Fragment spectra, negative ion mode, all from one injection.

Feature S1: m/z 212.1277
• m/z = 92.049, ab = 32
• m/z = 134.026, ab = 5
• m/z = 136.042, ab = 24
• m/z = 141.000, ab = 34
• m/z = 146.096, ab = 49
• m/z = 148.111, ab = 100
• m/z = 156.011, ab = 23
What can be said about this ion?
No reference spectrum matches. No confident formula. Losses from the precursor: CH2O2 + H2O to 148.111. The spectrum may be mixed. tR 3.5 min. CE 30.

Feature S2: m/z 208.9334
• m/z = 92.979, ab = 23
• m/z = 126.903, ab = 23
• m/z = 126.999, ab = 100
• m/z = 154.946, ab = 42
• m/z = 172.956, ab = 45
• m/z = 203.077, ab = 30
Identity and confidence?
Tentative composition C7H4Cl3O-. A better scan would help confirm this. Some main peaks are unassigned, so the spectrum may be mixed. tR 3.5 min. CE 30.

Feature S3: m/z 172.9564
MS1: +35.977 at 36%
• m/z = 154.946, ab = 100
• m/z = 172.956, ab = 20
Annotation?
Tentative composition C7H3Cl2O-. Possibly formed in the source. tR 3.5 min. CE 30.

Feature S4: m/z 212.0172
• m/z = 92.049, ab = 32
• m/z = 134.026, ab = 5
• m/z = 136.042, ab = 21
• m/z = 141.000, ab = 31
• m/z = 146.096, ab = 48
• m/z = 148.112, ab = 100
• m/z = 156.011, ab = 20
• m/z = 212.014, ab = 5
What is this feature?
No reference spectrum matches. No confident formula. The spectrum may be mixed. tR 3.5 min. CE 30.

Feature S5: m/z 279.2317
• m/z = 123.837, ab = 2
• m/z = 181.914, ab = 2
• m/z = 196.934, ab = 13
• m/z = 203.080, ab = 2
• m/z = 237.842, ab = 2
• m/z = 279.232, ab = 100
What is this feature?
Tentative composition C18H31O2-. Possibly formed in the source. tR 3.5 min. CE 30.

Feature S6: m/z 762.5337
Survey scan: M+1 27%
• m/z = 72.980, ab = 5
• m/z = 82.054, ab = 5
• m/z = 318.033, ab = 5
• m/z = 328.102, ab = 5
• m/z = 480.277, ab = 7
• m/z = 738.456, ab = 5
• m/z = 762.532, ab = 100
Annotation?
Tentative composition C44H76NO7S-. A better scan would help confirm this. tR 3.5 min. CE 30.

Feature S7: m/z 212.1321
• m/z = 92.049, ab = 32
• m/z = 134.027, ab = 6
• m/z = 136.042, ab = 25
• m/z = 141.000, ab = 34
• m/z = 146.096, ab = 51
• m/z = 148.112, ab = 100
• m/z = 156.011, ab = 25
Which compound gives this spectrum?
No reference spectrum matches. No confident formula. The spectrum may be mixed. tR 3.5 min. CE 30.

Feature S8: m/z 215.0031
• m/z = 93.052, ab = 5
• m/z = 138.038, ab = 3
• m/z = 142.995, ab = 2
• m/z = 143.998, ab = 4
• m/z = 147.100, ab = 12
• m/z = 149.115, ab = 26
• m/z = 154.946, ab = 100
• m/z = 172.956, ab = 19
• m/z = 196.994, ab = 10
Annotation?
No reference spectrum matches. Tentative formulas, best first: C8H8ClN2OS-, score 0.39; C10H9Cl2O-, score 0.38. The spectrum may be mixed. tR 3.5 min. CE 30.

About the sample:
Species: Homo sapiens
Mass spectrometer: Thermo Q Exactive Plus Orbitrap
Preparation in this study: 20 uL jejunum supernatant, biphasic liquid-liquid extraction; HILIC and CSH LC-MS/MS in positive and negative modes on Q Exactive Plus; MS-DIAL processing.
Time: time point 14
Method: CSH, negative mode
Material: jejunum lumen supernatant
This injection: factor: Time point 14
Title: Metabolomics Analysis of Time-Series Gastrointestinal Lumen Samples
